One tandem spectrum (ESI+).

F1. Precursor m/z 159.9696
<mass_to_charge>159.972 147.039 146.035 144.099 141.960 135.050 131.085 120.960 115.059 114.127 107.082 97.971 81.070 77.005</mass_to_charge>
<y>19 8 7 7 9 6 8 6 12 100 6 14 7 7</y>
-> Tentative composition C4H2NO4S+. A better scan would help confirm this. Some main peaks are unassigned, so the spectrum may be mixed. It comes off at 149 s.

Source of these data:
Organism or sample type: Homo sapiens
Instrument: maXis 4G
Study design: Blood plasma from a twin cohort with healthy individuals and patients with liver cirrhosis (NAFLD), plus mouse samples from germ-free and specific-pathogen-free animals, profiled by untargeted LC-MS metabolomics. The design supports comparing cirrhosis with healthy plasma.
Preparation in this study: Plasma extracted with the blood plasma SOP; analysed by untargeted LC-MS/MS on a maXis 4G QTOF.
Material: blood plasma
Clinical group: healthy
Title: Nobel twin study blood plasma
